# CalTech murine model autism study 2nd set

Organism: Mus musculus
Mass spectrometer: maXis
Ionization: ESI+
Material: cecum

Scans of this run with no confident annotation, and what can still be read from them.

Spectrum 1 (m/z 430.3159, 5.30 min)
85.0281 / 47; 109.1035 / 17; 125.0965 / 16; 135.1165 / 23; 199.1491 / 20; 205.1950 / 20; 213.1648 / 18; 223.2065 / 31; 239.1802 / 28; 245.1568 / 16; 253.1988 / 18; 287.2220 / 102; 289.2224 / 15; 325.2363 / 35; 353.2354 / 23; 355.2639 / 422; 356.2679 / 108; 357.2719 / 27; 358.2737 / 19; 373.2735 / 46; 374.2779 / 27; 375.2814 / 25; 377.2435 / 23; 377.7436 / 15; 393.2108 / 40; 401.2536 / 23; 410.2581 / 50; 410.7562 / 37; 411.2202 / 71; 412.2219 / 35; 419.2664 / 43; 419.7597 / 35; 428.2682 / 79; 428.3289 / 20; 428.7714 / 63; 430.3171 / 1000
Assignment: Best ion formula, uncertain: C23H44NO6+. This scan alone may not settle the call.

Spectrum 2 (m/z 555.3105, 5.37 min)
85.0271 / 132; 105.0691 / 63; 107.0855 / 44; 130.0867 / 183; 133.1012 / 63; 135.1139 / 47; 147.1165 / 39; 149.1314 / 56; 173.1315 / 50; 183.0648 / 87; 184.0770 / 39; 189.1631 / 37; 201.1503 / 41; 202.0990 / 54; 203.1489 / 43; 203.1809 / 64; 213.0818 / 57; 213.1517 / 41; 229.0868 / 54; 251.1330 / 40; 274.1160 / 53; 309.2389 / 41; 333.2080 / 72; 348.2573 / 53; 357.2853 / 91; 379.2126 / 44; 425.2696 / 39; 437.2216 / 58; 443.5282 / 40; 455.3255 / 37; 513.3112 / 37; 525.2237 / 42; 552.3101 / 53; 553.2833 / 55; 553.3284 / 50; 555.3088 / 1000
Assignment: Fragments with one fitting formula: 147.1165 C11H15+, 133.1012 C10H13+, 107.0855 C8H11+.

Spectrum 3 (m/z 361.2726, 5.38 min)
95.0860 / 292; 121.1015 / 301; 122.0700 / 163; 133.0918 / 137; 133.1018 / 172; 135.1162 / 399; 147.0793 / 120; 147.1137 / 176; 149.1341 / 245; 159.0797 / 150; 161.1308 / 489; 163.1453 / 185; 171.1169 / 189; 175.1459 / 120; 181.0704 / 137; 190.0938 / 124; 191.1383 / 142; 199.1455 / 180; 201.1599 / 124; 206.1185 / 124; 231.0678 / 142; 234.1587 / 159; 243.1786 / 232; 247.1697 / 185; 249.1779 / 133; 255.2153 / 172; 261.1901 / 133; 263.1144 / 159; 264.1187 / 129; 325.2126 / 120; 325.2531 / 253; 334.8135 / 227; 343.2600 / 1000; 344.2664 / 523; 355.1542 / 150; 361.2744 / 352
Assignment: Ion formula C23H37O3+; adduct and structure open. Much of the strong signal is not assigned to this ion.

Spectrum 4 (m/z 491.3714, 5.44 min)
119.0867 / 113 <C9H11+>; 121.1021 / 166 <C9H13+>; 123.1192 / 77; 133.1016 / 223 <C10H13+>; 145.1020 / 110 <C11H13+>; 147.1154 / 138; 157.1025 / 93 <C12H13+>; 159.1174 / 286 <C12H15+>; 161.1315 / 95 <C12H17+>; 163.1451 / 73; 173.1305 / 110; 175.1461 / 169; 189.1629 / 166 <C14H21+>; 201.1629 / 81 <C15H21+>; 205.1558 / 130; 207.1738 / 166 <C14H23O+>; 215.1813 / 86; 217.1517 / 78; 227.1828 / 141; 231.1737 / 72 <C16H23O+>; 273.1850 / 80 <C18H25O2+>; 379.3008 / 90 <C27H39O+>; 397.3056 / 278; 398.3115 / 146; 407.3323 / 89 <C29H43O+>; 419.3323 / 95 <C30H43O+>; 437.3395 / 375 <C30H45O2+>; 453.3382 / 122; 455.3523 / 623 <C30H47O3+>; 456.3569 / 174; 471.3504 / 135; 473.3628 / 1000 <C30H49O4+>; 474.3628 / 242; 489.2721 / 100; 489.3076 / 188; 491.3680 / 149 <C30H51O5+ precursor>
Assignment: Best ion formula, uncertain: C30H51O5+. Confidence 0.87.

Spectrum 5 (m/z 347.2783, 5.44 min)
81.0724 / 106; 95.0836 / 167; 97.0603 / 80; 107.0860 / 181 <C8H11+>; 109.1007 / 164 <C8H13+>; 111.0830 / 80; 117.0801 / 115; 133.0997 / 230; 135.1165 / 273 <C10H15+>; 137.0930 / 121; 137.1314 / 112 <C10H17+>; 140.1109 / 86; 147.1147 / 141; 151.1101 / 135; 151.1476 / 106 <C11H19+>; 171.0889 / 83; 171.1173 / 106 <C13H15+>; 179.1500 / 95; 187.1437 / 164; 211.1325 / 86; 224.1366 / 106; 261.2150 / 126; 279.1356 / 92; 279.1861 / 118; 279.2305 / 1000 <C18H31O2+>; 297.2404 / 951 <C18H33O3+>; 298.2438 / 106; 302.1797 / 92; 311.2574 / 261 <C19H35O3+>; 315.1948 / 124; 315.7166 / 141; 329.2732 / 115; 339.7004 / 126; 339.9134 / 86; 345.1836 / 92; 347.2744 / 129
Assignment: Best ion formula, uncertain: C19H39O5+. This scan alone may not settle the call. Confidence 0.90.
Candidates for C19H38O5 [M+H]+, with the chance of each: methyl 9,10,18-trihydroxyoctadecanoate, COC(=O)CCCCCCCC(O)C(O)CCCCCCCCO 0.12; methyl 9,10,11-trihydroxyoctadecanoate, CCCCCCCC(O)C(O)C(O)CCCCCCCC(=O)OC 0.06; methyl 9,10,12-trihydroxyoctadecanoate, CCCCCCC(O)CC(O)C(O)CCCCCCCC(=O)OC 0.05; 9,18-dihydroxy-10-methoxyoctadecanoic acid, COC(CCCCCCCCO)C(O)CCCCCCCC(=O)O 0.05; 10,18-dihydroxy-9-methoxyoctadecanoic acid, COC(CCCCCCCC(=O)O)C(O)CCCCCCCCO 0.04; none of these 0.68

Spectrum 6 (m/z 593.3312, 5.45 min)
124.0763 / 49 <C7H10NO+>; 138.0939 / 27; 180.1018 / 1000 <C10H14NO2+>; 181.1059 / 113; 301.1508 / 25; 303.1708 / 606 <C17H23N2O3+>; 304.1711 / 74 <C21H22NO+>; 305.1840 / 135; 306.1879 / 38; 343.1656 / 51 <C19H23N2O4+>; 345.1815 / 64 <C19H25N2O4+>; 462.2617 / 20; 468.2488 / 27; 470.2688 / 62; 591.3140 / 35; 591.3889 / 32; 593.3313 / 108 <C33H45N4O6+ precursor>
Assignment: [M+H]+ of C33H44N4O6; best candidate, uncertain: Urobilinogen, CCC1=C(C)C(Cc2[nH]c(Cc3[nH]c(CC4NC(=O)C(C)=C4CC)c(C)c3CCC(=O)O)c(CCC(=O)O)c2C)NC1=O. Likely class: Tetrapyrroles and derivatives. Confidence 0.63.
Candidates for C33H44N4O6 [M+H]+, with the chance of each: Urobilinogen, CCC1=C(C)C(Cc2[nH]c(Cc3[nH]c(CC4NC(=O)C(C)=C4CC)c(C)c3CCC(=O)O)c(CCC(=O)O)c2C)NC1=O 0.63; CCC1=C(C)C(Cc2[nH]c(Cc3[nH]c(CC4NC(=O)C(CC)=C4C)c(C)c3CCC(=O)O)c(CCC(=O)O)c2C)NC1=O 0.06; none of these 0.31

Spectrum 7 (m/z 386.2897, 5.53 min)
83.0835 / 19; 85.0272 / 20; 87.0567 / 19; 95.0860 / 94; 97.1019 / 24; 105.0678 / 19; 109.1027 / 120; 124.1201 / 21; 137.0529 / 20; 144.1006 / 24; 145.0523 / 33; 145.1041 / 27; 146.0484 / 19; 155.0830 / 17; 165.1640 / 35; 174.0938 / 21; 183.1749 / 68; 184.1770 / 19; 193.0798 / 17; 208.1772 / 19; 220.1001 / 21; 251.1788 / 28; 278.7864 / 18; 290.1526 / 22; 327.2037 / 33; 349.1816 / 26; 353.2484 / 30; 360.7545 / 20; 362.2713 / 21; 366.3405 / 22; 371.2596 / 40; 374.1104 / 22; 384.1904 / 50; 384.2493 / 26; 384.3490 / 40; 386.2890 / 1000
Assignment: Best ion formula, uncertain: C21H40NO5+.

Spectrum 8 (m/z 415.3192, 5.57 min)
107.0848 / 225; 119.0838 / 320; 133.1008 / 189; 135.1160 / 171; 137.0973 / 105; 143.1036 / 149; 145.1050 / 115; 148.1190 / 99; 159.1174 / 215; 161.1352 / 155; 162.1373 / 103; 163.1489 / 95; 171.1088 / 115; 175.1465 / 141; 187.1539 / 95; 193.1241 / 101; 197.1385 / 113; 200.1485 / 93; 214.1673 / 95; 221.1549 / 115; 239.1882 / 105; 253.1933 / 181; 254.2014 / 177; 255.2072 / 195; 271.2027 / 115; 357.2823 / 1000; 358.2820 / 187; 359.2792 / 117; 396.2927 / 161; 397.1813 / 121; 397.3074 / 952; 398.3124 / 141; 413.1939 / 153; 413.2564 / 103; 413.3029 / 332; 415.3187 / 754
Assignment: Best ion formula, uncertain: C27H43O3+.

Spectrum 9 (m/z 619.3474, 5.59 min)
148.0721 / 141 <C4H10N3O3+>; 160.1153 / 67; 189.1701 / 47 <C8H21N4O+>; 197.1060 / 43; 200.0553 / 38 <C8H10NO5+>; 202.0856 / 583 <C12H12NO2+>; 203.0881 / 75; 217.1302 / 43; 224.1593 / 42 <C8H22N3O4+>; 245.9407 / 38; 254.1958 / 39; 265.1547 / 41; 268.9254 / 41; 313.1473 / 119; 314.1613 / 49; 315.1687 / 857; 316.1698 / 239; 325.1440 / 74; 326.1596 / 40; 327.1682 / 291; 328.1660 / 75; 358.2775 / 43; 367.1512 / 54 <C20H24NaO5+>; 425.7341 / 45; 520.2805 / 42; 536.6434 / 40; 539.9978 / 43; 562.8108 / 52; 581.2283 / 43; 604.3903 / 48; 616.3318 / 69; 616.3903 / 57; 617.2554 / 59; 617.3352 / 300; 617.4138 / 73; 619.3471 / 1000 <C33H48N4NaO6+ precursor>
Assignment: [M+Na]+ of C33H48N4O6; best candidate, uncertain: Stercobilinogen, CCC1C(=O)NC(Cc2[nH]c(Cc3[nH]c(CC4NC(=O)C(C)C4CC)c(C)c3CCC(=O)O)c(CCC(=O)O)c2C)C1C. Likely class: Tetrapyrroles and derivatives. Confidence 0.64.
Candidates for C33H48N4O6 [M+Na]+, with the chance of each: Stercobilinogen, CCC1C(=O)NC(Cc2[nH]c(Cc3[nH]c(CC4NC(=O)C(C)C4CC)c(C)c3CCC(=O)O)c(CCC(=O)O)c2C)C1C 0.64; none of these 0.36

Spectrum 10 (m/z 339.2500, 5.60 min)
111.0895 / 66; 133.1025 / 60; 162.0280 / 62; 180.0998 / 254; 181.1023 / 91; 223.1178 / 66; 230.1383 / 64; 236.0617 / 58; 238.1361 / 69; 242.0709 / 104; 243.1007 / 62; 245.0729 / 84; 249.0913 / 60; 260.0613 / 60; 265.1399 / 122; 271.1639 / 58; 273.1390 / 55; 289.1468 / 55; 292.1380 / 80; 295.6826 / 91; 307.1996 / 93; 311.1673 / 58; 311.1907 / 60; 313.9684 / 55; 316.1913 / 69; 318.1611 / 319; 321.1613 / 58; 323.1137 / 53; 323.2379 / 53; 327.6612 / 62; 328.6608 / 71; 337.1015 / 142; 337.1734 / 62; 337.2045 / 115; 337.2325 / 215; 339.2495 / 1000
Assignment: Ion formula C18H36NaO4+; adduct and structure open. Another ion of the same compound would help confirm this.

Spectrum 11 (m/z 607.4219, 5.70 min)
119.0837 / 230; 121.1015 / 95 <C9H13+>; 134.0914 / 100; 149.1338 / 149; 159.1163 / 147 <C12H15+>; 165.1273 / 116 <C11H17O+>; 173.1375 / 88; 189.1631 / 178 <C14H21+>; 201.1655 / 135; 202.1731 / 88; 203.1766 / 123; 205.1570 / 126; 207.1739 / 114 <C14H23O+>; 215.1798 / 116 <C16H23+>; 225.1131 / 142 <C12H17O4+>; 229.1988 / 121; 233.1863 / 126; 245.1898 / 130 <C17H25O+>; 270.1843 / 90; 352.2657 / 102; 382.3149 / 102; 421.3452 / 386; 423.3569 / 97; 439.3547 / 1000 <C30H47O2+>; 440.3640 / 225 <C30H48O2+•>; 447.2372 / 114; 457.3649 / 822 <C30H49O3+>; 458.3754 / 232 <C30H50O3+•>; 459.3683 / 137; 559.8468 / 137; 564.1968 / 133; 571.3948 / 128; 589.4020 / 161; 590.3989 / 104; 604.3392 / 147; 605.3667 / 123
Assignment: Best ion formula, uncertain: C35H59O8+. Confidence 0.84.
Candidates for C35H58O8 [M+H]+, with the chance of each: CC1(C)CC2C3=CCC4C5(C)CCC(O)C(C)(CO)C5CCC4(C)C3(C)CCC2(C)C(OC2OCC(O)C(O)C2O)C1O 0.09; CC1(C)CC2C3=CCC4C5(C)CCC(O)C(C)(C)C5CCC4(C)C3(C)CCC2(COC2OCC(O)C(O)C2O)C(O)C1O 0.03; none of these 0.88

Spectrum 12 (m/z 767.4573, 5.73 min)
133.0499 / 119 <C5H9O4+>; 135.1145 / 76; 141.0184 / 562 <C6H5O4+>; 149.1329 / 128 <C11H17+>; 163.1480 / 114 <C12H19+>; 175.1490 / 149 <C13H19+>; 177.1662 / 125; 189.1623 / 147; 201.1645 / 111 <C15H21+>; 203.1780 / 215 <C15H23+>; 205.1584 / 170 <C14H21O+>; 215.1823 / 95; 217.0695 / 92 <C9H13O6+>; 217.1941 / 204 <C16H25+>; 221.1910 / 119 <C15H25O+>; 227.1799 / 69 <C17H23+>; 254.1724 / 70; 261.2229 / 76 <C18H29O+>; 269.2291 / 92; 273.0542 / 76; 275.2425 / 78; 298.2548 / 82; 329.2843 / 97 <C23H37O+>; 383.3257 / 87; 405.3521 / 205 <C30H45+>; 423.3629 / 897 <C30H47O+>; 424.3659 / 350; 441.3757 / 1000 <C30H49O2+>; 442.3760 / 335; 599.3932 / 177 <C36H55O7+>; 600.4017 / 74; 601.4071 / 82 <C36H57O7+>; 617.4373 / 147 <C37H61O7+>; 635.4188 / 301 <C36H59O9+>; 636.4218 / 100; 764.4594 / 85
Assignment: Tentatively Soyasaponin IV, CC1(C)CC(O)C2(C)CCC3(C)C(=CCC4C5(C)CCC(OC6OC(C(=O)O)C(O)C(O)C6OC6OCC(O)C(O)C6O)C(C)(CO)C5CCC43C)C2C1 or a related isomer (C41H66O13, [M+H]+). Confidence 0.55.
Candidates for C41H66O13 [M+H]+, with the chance of each: Soyasaponin IV, CC1(C)CC(O)C2(C)CCC3(C)C(=CCC4C5(C)CCC(OC6OC(C(=O)O)C(O)C(O)C6OC6OCC(O)C(O)C6O)C(C)(CO)C5CCC43C)C2C1 0.16; none of these 0.84

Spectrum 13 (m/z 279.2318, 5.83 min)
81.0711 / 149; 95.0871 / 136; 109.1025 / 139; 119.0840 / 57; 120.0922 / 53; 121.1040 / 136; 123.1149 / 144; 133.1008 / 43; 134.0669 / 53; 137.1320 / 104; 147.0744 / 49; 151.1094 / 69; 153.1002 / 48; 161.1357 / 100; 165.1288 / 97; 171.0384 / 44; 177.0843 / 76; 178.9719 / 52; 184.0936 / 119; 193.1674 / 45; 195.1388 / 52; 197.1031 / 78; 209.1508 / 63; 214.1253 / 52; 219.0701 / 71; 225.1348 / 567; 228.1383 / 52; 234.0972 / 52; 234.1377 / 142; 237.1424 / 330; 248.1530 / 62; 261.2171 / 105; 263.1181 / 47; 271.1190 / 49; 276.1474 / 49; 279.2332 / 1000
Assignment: Best ion formula, uncertain: C18H31O2+. Much of the strong signal is not assigned to this ion.

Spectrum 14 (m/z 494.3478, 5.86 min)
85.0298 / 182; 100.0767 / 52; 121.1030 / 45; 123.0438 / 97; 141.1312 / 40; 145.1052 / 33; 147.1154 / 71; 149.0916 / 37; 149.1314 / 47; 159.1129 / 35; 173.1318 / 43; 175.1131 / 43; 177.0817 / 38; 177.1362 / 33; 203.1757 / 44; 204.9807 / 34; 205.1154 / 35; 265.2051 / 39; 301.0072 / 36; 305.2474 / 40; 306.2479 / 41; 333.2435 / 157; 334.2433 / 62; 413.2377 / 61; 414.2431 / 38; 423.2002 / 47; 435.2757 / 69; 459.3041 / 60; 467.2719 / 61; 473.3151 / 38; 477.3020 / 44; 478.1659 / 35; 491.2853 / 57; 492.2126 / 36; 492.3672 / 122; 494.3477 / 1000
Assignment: Best ion formula, uncertain: C28H48NO6+.

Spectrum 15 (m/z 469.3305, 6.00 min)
81.0712 / 83 <C6H9+>; 95.0869 / 91; 109.1024 / 130 <C8H13+>; 119.0844 / 99 <C9H11+>; 121.1029 / 173; 123.1168 / 83 <C9H15+>; 133.1005 / 166 <C10H13+>; 135.1167 / 135 <C10H15+>; 147.1153 / 269; 149.1311 / 194; 159.1163 / 122 <C12H15+>; 161.1318 / 145 <C12H17+>; 173.1285 / 116; 177.1633 / 88 <C13H21+>; 185.1297 / 162; 187.1494 / 162 <C14H19+>; 189.1646 / 184 <C14H21+>; 191.1368 / 88; 191.1790 / 347 <C14H23+>; 201.1323 / 85; 203.1797 / 360 <C15H23+>; 205.1984 / 124; 217.1938 / 193 <C16H25+>; 219.1372 / 160 <C14H19O2+>; 231.1410 / 121; 233.1568 / 127; 251.1265 / 79 <C14H19O4+>; 277.1825 / 130; 285.2436 / 158 <C17H33O3+>; 411.2554 / 110 <C26H35O4+>; 423.3347 / 83; 435.3358 / 112; 451.3178 / 83 <C30H43O3+>; 453.3338 / 183; 455.3203 / 97; 469.3297 / 1000 <C30H45O4+ precursor>
Assignment: Best ion formula, uncertain: C30H45O4+. Confidence 0.83.

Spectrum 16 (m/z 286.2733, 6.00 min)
86.0577 / 68; 100.0776 / 97; 101.0577 / 32; 101.0789 / 30; 109.1014 / 40 <C8H13+>; 125.0639 / 42; 148.1255 / 34; 151.0767 / 47; 162.1077 / 31; 166.1467 / 28; 168.0774 / 44; 191.0823 / 39; 199.1476 / 36; 201.0553 / 31; 207.2638 / 35; 210.1346 / 35; 211.1228 / 36; 212.9823 / 35; 226.2462 / 58; 227.1193 / 52; 231.8668 / 34; 239.1804 / 27; 244.0286 / 48; 257.1413 / 44; 263.1627 / 30; 265.1409 / 52; 267.2382 / 34; 268.2155 / 32; 268.2630 / 1000 <C17H34NO+>; 269.2604 / 164; 272.1598 / 34; 273.2176 / 39; 277.1379 / 39; 286.2760 / 768 <C17H36NO2+ precursor>
Assignment: C17H36NO2+; most likely C17H35NO2 as [M+H]+. No structure assigned. Confidence 0.82.
